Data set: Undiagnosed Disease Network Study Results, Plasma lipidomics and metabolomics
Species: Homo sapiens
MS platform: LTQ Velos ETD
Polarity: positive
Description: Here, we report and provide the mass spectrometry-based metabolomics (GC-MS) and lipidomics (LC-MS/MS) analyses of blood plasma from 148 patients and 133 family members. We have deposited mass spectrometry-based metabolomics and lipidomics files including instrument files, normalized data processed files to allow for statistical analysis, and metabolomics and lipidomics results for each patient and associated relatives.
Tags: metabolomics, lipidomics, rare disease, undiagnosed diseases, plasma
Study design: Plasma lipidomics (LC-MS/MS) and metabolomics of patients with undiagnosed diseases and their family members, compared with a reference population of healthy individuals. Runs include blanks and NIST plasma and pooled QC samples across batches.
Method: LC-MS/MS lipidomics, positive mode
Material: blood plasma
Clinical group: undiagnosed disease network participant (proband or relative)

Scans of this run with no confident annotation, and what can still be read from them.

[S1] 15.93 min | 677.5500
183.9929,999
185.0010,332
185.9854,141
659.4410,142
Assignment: Likely inorganic or metal-containing ion. A better scan would help confirm this.

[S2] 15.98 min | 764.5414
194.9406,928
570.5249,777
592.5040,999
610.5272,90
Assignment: Best ion formula, uncertain: C40H79NO10P+. A better scan would help confirm this.
Peak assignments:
  592.5040 C37H68O5+•
  570.5249 C38H68NO2+

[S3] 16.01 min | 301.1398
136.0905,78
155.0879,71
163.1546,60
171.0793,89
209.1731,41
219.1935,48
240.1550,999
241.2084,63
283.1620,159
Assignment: Best ion formula, uncertain: C16H22NaO4+. This ion alone may not settle the call.

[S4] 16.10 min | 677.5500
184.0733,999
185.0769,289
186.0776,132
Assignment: Likely inorganic or metal-containing ion. A better scan would help confirm this.

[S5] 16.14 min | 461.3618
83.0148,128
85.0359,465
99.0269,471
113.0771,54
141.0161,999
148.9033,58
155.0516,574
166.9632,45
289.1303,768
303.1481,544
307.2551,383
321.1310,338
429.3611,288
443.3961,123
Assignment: Best ion formula, uncertain: C29H49O4+. A better scan would help confirm this. Much of the strong signal is not assigned to this ion.

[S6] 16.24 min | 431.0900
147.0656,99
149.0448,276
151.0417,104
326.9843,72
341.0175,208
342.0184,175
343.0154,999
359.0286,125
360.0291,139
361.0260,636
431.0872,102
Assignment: Likely inorganic or metal-containing ion. A better scan would help confirm this.

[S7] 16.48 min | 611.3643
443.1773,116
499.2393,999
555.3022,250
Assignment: Best ion formula, uncertain: C40H52O3P+. Likely class: Benzene and substituted derivatives.
Peak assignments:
  555.3022 C36H44O3P+ (C4H8 lost)
  499.2393 C32H36O3P+
  443.1773 C28H28O3P+
Ranked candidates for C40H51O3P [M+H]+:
  10% CC(C)(C)c1ccc(OP(Oc2ccc(-c3ccccc3)cc2)Oc2ccc(C(C)(C)C)cc2C(C)(C)C)c(C(C)(C)C)c1 (in silico)
  90% not listed

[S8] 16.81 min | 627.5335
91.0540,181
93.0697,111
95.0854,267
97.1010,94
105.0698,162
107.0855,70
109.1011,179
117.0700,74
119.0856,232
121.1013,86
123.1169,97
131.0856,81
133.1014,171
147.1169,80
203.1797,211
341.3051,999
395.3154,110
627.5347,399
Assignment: Best ion formula, uncertain: C41H71O4+.
Peak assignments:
  627.5347 precursor
  395.3154 C24H43O4+
  341.3051 C21H41O3+
  203.1797 C15H23+
  147.1169 C11H15+
  133.1014 C10H13+
  131.0856 C10H11+
  123.1169 C9H15+
  121.1013 C9H13+
  119.0856 C9H11+
  117.0700 C9H9+
  109.1011 C8H13+
  107.0855 C8H11+
  105.0698 C8H9+
  97.1010 C7H13+
  95.0854 C7H11+
  93.0697 C7H9+
  91.0540 C7H7+

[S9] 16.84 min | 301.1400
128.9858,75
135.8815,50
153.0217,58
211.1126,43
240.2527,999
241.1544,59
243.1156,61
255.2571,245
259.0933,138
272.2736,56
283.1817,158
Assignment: The ion is C16H22NaO4+. This ion alone may not settle the call.

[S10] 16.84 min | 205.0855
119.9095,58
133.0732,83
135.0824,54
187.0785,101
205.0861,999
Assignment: Best ion formula, uncertain: C12H13O3+. A better scan would help confirm this.

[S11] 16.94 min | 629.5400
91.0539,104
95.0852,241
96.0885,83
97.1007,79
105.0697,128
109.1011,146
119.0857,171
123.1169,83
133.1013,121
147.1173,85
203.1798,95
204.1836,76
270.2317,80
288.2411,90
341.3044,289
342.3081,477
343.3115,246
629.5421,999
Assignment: Best ion formula, uncertain: C41H71O4+. The selected precursor is its M+2 isotope peak.

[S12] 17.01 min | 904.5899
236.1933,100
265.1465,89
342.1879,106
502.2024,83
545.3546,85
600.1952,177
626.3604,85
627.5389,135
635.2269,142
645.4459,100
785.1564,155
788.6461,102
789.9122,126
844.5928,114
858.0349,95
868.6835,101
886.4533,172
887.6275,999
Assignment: Best ion formula, uncertain: C47H87NO13P+. Much of the strong signal is not assigned to this ion.

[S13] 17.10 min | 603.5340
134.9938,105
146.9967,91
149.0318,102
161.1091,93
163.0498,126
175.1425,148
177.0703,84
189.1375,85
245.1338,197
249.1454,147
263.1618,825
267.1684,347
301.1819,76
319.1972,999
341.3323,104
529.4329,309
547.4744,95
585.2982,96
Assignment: The ion is C39H71O4+. A better scan would help confirm this.

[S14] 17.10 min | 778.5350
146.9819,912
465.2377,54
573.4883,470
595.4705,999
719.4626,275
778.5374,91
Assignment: Best ion formula, uncertain: C42H78NNaO8P+.
Peak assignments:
  778.5374 precursor
  719.4626 C39H69NaO8P+ (C3H9N lost)
  573.4883 C37H65O4+
  465.2377 C23H39NaO6P+
  146.9819 C2H5NaO4P+

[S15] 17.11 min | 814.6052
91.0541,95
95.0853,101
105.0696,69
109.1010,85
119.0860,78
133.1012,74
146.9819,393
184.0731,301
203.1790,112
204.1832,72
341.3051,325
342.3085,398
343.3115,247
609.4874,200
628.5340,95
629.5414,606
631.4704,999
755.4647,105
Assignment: By mass alone: 133.1012 C10H13+, 119.0860 C9H11+, 109.1010 C8H13+, 105.0696 C8H9+, 95.0853 C7H11+, 91.0541 C7H7+.

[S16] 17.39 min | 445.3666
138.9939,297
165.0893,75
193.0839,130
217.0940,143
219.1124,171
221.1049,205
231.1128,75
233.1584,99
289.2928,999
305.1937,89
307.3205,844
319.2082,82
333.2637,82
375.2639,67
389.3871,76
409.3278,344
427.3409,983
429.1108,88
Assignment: Best ion formula, uncertain: C29H49O3+. A better scan would help confirm this. Much of the strong signal is not assigned to this ion.

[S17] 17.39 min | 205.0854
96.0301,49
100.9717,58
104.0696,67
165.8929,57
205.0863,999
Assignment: Best ion formula, uncertain: C12H13O3+. A better scan would help confirm this.

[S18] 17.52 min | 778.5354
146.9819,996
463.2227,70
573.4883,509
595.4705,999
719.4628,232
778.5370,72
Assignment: Best ion formula, uncertain: C42H78NNaO8P+.
Peak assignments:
  778.5370 precursor
  719.4628 C39H69NaO8P+ (C3H9N lost)
  573.4883 C37H65O4+
  463.2227 C23H37NaO6P+
  146.9819 C2H5NaO4P+

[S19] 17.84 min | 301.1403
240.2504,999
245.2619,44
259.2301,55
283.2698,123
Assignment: Best ion formula, uncertain: C16H22NaO4+. A better scan would help confirm this.

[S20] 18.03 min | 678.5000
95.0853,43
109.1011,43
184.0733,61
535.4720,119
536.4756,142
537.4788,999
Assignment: Best ion formula, uncertain: C44H69ClNO2+. A better scan would help confirm this.

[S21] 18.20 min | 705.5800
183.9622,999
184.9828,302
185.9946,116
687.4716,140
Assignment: Best ion formula, uncertain: C40H82O7P+. A better scan would help confirm this.

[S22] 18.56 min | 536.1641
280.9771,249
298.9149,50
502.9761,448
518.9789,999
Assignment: Likely siloxane background ion. A better scan would help confirm this.

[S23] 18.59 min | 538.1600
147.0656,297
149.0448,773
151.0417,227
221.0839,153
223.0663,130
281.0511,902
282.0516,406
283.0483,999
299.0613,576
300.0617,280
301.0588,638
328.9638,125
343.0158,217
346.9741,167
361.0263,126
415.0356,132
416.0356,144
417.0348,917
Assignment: By mass alone: 149.0448 C5H9O5+, 147.0656 C6H11O4+.

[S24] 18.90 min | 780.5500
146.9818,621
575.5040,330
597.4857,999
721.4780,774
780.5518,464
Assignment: C42H80NNaO8P+; most likely C42H80NO8P as [M+Na]+. No structure assigned. Likely class: Glycerophospholipids.
Peak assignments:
  780.5518 precursor
  721.4780 C39H71NaO8P+ (C3H9N lost)
  575.5040 C37H67O4+
  146.9818 C2H5NaO4P+

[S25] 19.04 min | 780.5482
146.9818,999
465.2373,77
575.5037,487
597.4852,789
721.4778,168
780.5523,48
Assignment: C42H80NNaO8P+; most likely C42H80NO8P as [M+Na]+. No structure assigned.
Peak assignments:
  780.5523 precursor
  721.4778 C39H71NaO8P+ (C3H9N lost)
  575.5037 C37H67O4+
  465.2373 C23H39NaO6P+
  146.9818 C2H5NaO4P+
